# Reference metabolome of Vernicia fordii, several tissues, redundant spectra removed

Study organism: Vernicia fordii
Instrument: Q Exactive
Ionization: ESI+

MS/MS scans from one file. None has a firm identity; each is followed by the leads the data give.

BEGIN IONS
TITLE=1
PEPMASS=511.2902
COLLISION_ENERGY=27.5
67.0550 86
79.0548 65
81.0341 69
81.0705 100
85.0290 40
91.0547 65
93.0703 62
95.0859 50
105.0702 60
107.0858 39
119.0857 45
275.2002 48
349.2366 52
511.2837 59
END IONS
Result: Low-mass fragments fit 119.0857 C9H11+, 107.0858 C8H11+, 105.0702 C8H9+, 95.0859 C7H11+, 93.0703 C7H9+, 91.0547 C7H7+, 85.0290 C4H5O2+, 81.0705 C6H9+, 81.0341 C5H5O+, 79.0548 C6H7+.

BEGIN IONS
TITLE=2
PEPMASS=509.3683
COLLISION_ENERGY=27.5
55.0550 34 C4H7+
67.0551 35 C5H7+
69.0707 63 C5H9+
81.0706 100 C6H9+
83.0862 39 C6H11+
93.0704 19 C7H9+
95.0860 94 C7H11+
97.1015 26 C7H13+
109.1014 64 C8H13+
111.1172 27 C8H15+
123.1170 35 C9H15+
293.2838 68
299.2948 28 C19H39O2+
311.2939 25 C20H39O2+
END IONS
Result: Best ion formula, uncertain: C26H53O9+.

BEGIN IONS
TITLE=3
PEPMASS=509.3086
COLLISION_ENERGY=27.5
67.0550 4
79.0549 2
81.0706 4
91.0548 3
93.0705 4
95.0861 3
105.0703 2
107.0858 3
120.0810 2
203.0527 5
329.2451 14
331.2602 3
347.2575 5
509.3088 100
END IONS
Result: Mass differences fit C6H10O5 to 347.2575, C6H12O6 to 329.2451. Low-mass fragments fit 120.0810 C8H10N+, 107.0858 C8H11+, 105.0703 C8H9+, 95.0861 C7H11+, 93.0705 C7H9+, 91.0548 C7H7+.

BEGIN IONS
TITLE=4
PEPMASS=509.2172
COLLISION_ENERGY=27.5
91.0548 15 C7H7+
137.0597 100 C8H9O2+
151.0753 42 C9H11O2+
161.0597 53 C10H9O2+
175.0754 26 C11H11O2+
189.0910 32 C12H13O2+
195.1014 24 C11H15O3+
207.1013 25 C12H15O3+
265.0861 14 C17H13O3+
297.1119 20 C18H17O4+
311.1277 20 C19H19O4+
337.1437 18 C21H21O4+
355.1537 19 C21H23O5+
509.2121 13 precursor
END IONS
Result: Ion C29H33O8+, likely [M+H]+ of C29H32O8; structure open.

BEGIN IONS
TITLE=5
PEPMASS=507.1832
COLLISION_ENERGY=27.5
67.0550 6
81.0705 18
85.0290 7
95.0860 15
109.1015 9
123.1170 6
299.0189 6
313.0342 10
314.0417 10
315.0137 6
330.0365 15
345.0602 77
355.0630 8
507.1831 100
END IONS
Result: Best ion formula, uncertain: C23H32NaO11+.

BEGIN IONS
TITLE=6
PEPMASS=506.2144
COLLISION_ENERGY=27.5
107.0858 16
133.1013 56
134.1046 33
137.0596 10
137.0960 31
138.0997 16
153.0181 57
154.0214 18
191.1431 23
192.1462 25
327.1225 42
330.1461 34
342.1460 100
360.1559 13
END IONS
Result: Mass differences fit C6H10O4 to 360.1559. Low-mass fragments fit 137.0960 C9H13O+, 133.1013 C10H13+, 107.0858 C8H11+.

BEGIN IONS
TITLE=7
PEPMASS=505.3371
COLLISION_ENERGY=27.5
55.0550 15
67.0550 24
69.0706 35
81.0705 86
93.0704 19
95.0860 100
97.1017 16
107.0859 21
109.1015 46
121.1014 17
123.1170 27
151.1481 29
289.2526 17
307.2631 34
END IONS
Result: Tentative formulas, best first: C26H49O9+ (78% of fragment height). The first would be C26H48O9 as [M+H]+. Under C26H49O9+: peaks explained: 307.2631 C20H35O2+, 151.1481 C11H19+, 123.1170 C9H15+, 121.1014 C9H13+, 109.1015 C8H13+, 107.0859 C8H11+, 97.1017 C7H13+, 95.0860 C7H11+, 93.0704 C7H9+, 81.0705 C6H9+, 69.0706 C5H9+, 67.0550 C5H7+, 55.0550 C4H7+.

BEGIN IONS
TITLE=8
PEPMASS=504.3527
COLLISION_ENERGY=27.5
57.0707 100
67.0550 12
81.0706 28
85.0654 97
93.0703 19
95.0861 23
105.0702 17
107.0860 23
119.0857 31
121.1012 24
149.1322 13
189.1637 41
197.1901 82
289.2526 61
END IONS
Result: Low-mass fragments fit 149.1322 C11H17+, 121.1012 C9H13+, 119.0857 C9H11+, 107.0860 C8H11+, 105.0702 C8H9+, 95.0861 C7H11+, 93.0703 C7H9+, 85.0654 C5H9O+.

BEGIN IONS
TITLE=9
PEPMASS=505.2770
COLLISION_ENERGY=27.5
81.0704 1 C6H9+
91.0546 1 C7H7+
95.0861 2 C7H11+
105.0704 1 C8H9+
107.0860 1 C8H11+
133.1012 9 C10H13+
179.0339 2 C9H7O4+
179.0703 3 C10H11O3+
197.0442 3 C9H9O5+
203.0521 2 C6H12NaO6+
223.0602 3 C11H11O5+
325.2134 17 C20H30NaO2+
343.2225 1
505.2769 100 precursor
END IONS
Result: Ion C26H42NaO8+, likely [M+Na]+ of C26H42O8; structure open.

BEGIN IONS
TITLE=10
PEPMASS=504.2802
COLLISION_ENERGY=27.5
55.0551 3
71.0863 4 C5H11+
85.0289 4 C4H5O2+
86.0606 4
98.0968 3
101.0600 3
116.1072 13 C6H14NO+
196.1694 6 C12H22NO+
214.1800 100 C12H24NO2+
226.1433 6 C12H20NO3+
244.1543 5 C12H22NO4+
324.2160 3
342.2272 20 C18H32NO5+
376.2321 6 C18H34NO7+
END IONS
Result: Best ion formula, uncertain: C24H42NO10+.

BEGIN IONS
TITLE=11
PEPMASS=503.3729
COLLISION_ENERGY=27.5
55.0551 24 C4H7+
67.0550 50 C5H7+
69.0706 18 C5H9+
79.0549 26 C6H7+
81.0341 20 C5H5O+
81.0705 69 C6H9+
83.0862 15 C6H11+
91.0547 22 C7H7+
93.0704 26 C7H9+
95.0859 21 C7H11+
105.0701 15 C8H9+
119.0857 13 C9H11+
121.1015 12 C9H13+
503.3740 100 precursor
END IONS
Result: Best ion formula, uncertain: C31H51O5+.

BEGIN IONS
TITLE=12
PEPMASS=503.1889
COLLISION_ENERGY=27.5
72.0814 1
85.0289 1 C4H5O2+
119.0862 1 C9H11+
123.0447 1 C7H7O2+
135.1164 1 C10H15+
137.0599 1 C8H9O2+
147.0443 1 C9H7O2+
153.0180 4 C7H5O4+
209.1545 1 C13H21O2+
237.0287 1
299.0601 1
503.1883 100 precursor
END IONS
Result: Best ion formula, uncertain: C24H32NaO10+.

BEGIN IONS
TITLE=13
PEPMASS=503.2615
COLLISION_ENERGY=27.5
67.0549 2 C5H7+
69.0705 2 C5H9+
79.0547 2 C6H7+
81.0705 4 C6H9+
93.0704 2 C7H9+
95.0858 2 C7H11+
105.0702 2 C8H9+
107.0858 2 C8H11+
109.1013 2 C8H13+
119.0857 2 C9H11+
121.1015 2 C9H13+
203.0524 2 C6H12NaO6+
323.1980 20 C20H28NaO2+
503.2607 100 precursor
END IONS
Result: Best ion formula, uncertain: C26H40NaO8+.

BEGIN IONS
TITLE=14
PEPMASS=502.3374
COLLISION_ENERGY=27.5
55.0551 7 C4H7+
57.0707 81 C4H9+
69.0705 4
81.0706 7 C6H9+
83.0860 4
85.0654 100 C5H9O+
95.0863 4 C7H11+
97.1016 8 C7H13+
109.0651 7 C7H9O+
109.1014 4
123.1170 6 C9H15+
197.1899 50 C13H25O+
305.2473 93 C20H33O2+
323.2565 7
END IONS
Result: Best ion formula, uncertain: C26H48NO8+.

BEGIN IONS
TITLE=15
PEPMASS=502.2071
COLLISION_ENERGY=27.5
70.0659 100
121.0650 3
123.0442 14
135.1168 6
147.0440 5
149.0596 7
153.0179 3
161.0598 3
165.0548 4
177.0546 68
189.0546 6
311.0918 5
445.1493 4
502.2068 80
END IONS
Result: Low-mass fragments fit 135.1168 C10H15+, 123.0442 C7H7O2+.

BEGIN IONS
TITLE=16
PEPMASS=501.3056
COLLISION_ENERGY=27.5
67.0551 8 C5H7+
69.0342 10 C4H5O+
81.0705 10 C6H9+
85.0654 21 C5H9O+
93.0704 7 C7H9+
95.0860 13 C7H11+
107.0859 13 C8H11+
109.0651 15 C7H9O+
121.0650 15 C8H9O+
121.1013 7 C9H13+
125.0963 12 C8H13O+
135.0804 100 C9H11O+
303.2317 53 C20H31O2+
321.2422 61 C20H33O3+
END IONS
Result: Ion C26H45O9+, likely [M+H]+ of C26H44O9; structure open.

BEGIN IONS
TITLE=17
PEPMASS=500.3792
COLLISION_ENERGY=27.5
55.0551 31 C4H7+
69.0706 20 C5H9+
81.0705 15 C6H9+
83.0861 65 C6H11+
89.0603 100 C4H9O2+
95.0860 15 C7H11+
97.1016 20 C7H13+
109.1016 12 C8H13+
133.0860 61 C6H13O3+
177.1122 25 C8H17O4+
227.2004 11 C14H27O2+
271.2267 13 C16H31O3+
327.2012 20 C14H31O8+
465.3424 61 C24H49O8+ loss of H2O + NH3
END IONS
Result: Ion C24H54NO9+, likely [M+NH4]+ of C24H50O9; structure open. Class: Organooxygen compounds.
Possible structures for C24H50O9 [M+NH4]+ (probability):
- CCCCCCCCC(O)COCCOCCOCCOCCOCCOCCOCCO (0.23)
- OCCCCCCCCCCOCCOCCOCCOCCOCCOCCOCCO (in silico) (0.06)
- something else (0.71)

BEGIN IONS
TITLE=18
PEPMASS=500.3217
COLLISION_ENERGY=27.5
55.0551 12 C4H7+
81.0706 5 C6H9+
83.0498 100 C5H7O+
95.0860 5 C7H11+
97.1017 6 C7H13+
121.0648 5 C8H9O+
135.0804 34 C9H11O+
147.0439 8 C9H7O2+
195.1742 10 C13H23O+
204.1024 5 C12H14NO2+
208.1693 5 C13H22NO+
229.1585 12 C16H21O+
303.2316 65 C20H31O2+
321.2418 6 C20H33O3+
END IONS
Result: Best ion formula, uncertain: C26H46NO8+.

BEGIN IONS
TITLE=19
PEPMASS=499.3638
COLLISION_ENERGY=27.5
67.0549 9 C5H7+
81.0341 8 C5H5O+
84.0814 9 C5H10N+
112.1123 28 C7H14N+
119.0493 13 C8H7O+
129.1387 19 C7H17N2+
147.0440 100 C9H7O2+
151.1116 9 C10H15O+
180.1382 15 C11H18NO+
204.1019 65 C12H14NO2+
208.1695 74 C13H22NO+
275.1751 55 C16H23N2O2+
279.2429 54 C17H31N2O+
499.3641 100 precursor
END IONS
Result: Ion C29H47N4O3+, likely [M+H]+ of C29H46N4O3; structure open.

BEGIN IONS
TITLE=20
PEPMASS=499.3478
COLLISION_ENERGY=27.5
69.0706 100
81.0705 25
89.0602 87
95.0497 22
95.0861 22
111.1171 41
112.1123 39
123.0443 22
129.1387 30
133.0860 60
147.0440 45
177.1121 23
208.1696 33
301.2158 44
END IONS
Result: Low-mass fragments fit 133.0860 C6H13O3+, 129.1387 C7H17N2+, 123.0443 C7H7O2+, 112.1123 C7H14N+, 111.1171 C8H15+, 95.0861 C7H11+, 95.0497 C6H7O+, 89.0602 C4H9O2+, 81.0705 C6H9+.

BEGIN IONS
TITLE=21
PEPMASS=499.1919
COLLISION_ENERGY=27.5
126.0913 8 C7H12NO+
152.0706 27 C8H10NO2+
163.0389 10 C9H7O3+
166.0499 48 C8H8NO3+
176.0340 8 C9H6NO3+
182.0447 7 C8H8NO4+
194.0452 5 C9H8NO4+
227.1176 5 C14H15N2O+
255.1128 5 C15H15N2O2+
271.1078 10 C15H15N2O3+
283.1075 39
289.1183 7 C15H17N2O4+
301.1179 30 C16H17N2O4+
319.1286 100 C16H19N2O5+
END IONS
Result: Ion C22H31N2O11+, likely [M+H]+ of C22H30N2O11; structure open.

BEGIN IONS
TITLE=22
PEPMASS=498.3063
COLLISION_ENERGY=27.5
55.0551 8 C4H7+
67.0549 1
69.0707 2
81.0703 1
83.0498 100 C5H7O+
95.0860 2
105.0703 1
109.1014 1
111.1172 2
135.0805 2
203.1428 2
221.1546 1
301.2161 11 C20H29O2+
319.2271 3
END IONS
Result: Best ion formula, uncertain: C26H44NO8+.

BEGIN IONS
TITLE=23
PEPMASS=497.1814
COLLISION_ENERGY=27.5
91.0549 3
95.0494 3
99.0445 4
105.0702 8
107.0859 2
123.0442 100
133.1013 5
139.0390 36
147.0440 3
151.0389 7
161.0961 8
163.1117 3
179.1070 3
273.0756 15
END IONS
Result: Tentative formulas, best first: C27H29O9+ (97% of fragment height). Under C27H29O9+: fragment formulas: 273.0756 C15H13O5+, 161.0961 C11H13O+, 151.0389 C8H7O3+, 139.0390 C7H7O3+, 133.1013 C10H13+, 123.0442 C7H7O2+, 105.0702 C8H9+.

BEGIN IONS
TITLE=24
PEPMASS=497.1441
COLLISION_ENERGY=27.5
68.9975 1
91.0547 4 C7H7+
105.0701 2
111.0443 4 C6H7O2+
119.0492 5 C8H7O+
123.0441 65 C7H7O2+
133.1013 1
139.0388 100 C7H7O3+
147.0439 8 C9H7O2+
151.0389 7 C8H7O3+
161.0960 2
175.0388 7 C10H7O3+
207.0650 13 C11H11O4+
273.0753 9 C15H13O5+
END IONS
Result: Best ion formula, uncertain: C26H25O10+.
Possible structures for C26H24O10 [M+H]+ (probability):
- COc1cc(C=CC(=O)OC2Cc3c(O)cc(O)cc3OC2c2ccc(O)c(O)c2)cc(OC)c1O (in silico) (0.13)
- something else (0.87)

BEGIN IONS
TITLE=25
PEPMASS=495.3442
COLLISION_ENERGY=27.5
67.0549 1 C5H7+
81.0707 1 C6H9+
190.0966 1
343.2243 1 C20H32NaO3+
477.3342 2 C30H46NaO3+ loss of H2O
495.3444 100 precursor
END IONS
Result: Best ion formula, uncertain: C30H48NaO4+.

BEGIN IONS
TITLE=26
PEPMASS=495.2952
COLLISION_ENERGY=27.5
55.0551 31 C4H7+
67.0550 100 C5H7+
79.0548 47 C6H7+
81.0705 70 C6H9+
83.0861 19 C6H11+
91.0547 39 C7H7+
93.0704 52 C7H9+
95.0860 30 C7H11+
105.0702 23 C8H9+
107.0859 28 C8H11+
109.1014 32 C8H13+
119.0858 19 C9H11+
121.1014 20 C9H13+
495.2954 88 precursor
END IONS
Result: Best ion formula, uncertain: C27H43O8+.

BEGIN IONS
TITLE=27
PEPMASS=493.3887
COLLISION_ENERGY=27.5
55.0551 16 C4H7+
57.0707 36 C4H9+
67.0550 41 C5H7+
69.0706 15 C5H9+
71.0863 21 C5H11+
79.0549 25 C6H7+
81.0705 25 C6H9+
83.0863 15 C6H11+
93.0704 36 C7H9+
95.0861 27 C7H11+
107.0861 19 C8H11+
109.1015 16 C8H13+
135.1169 37 C10H15+
493.3895 100 precursor
END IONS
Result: Best ion formula, uncertain: C30H53O5+.

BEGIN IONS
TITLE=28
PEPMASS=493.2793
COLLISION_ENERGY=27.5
55.0550 22 C4H7+
67.0550 24 C5H7+
79.0549 29 C6H7+
81.0341 43 C5H5O+
81.0704 27 C6H9+
83.0861 19 C6H11+
85.0290 20 C4H5O2+
91.0547 26 C7H7+
93.0703 26 C7H9+
95.0496 22 C6H7O+
105.0702 22 C8H9+
193.1222 37 C12H17O2+
211.1326 46 C12H19O3+
493.2791 100 precursor
END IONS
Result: Best ion formula, uncertain: C27H41O8+.

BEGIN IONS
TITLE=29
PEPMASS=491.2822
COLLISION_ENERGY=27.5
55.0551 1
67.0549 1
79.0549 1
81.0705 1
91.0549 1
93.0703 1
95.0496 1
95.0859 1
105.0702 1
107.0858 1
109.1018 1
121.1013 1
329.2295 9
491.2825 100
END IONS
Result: Tentative formulas, best first: C28H43O5S+ (87% of fragment height); C22H44NaO10+ (87% of fragment height). Mass differences fit C6H10O5 to 329.2295. Low-mass fragments fit 121.1013 C9H13+, 109.1018 C8H13+, 107.0858 C8H11+, 105.0702 C8H9+, 95.0859 C7H11+, 95.0496 C6H7O+, 93.0703 C7H9+, 91.0549 C7H7+, 81.0705 C6H9+, 79.0549 C6H7+.
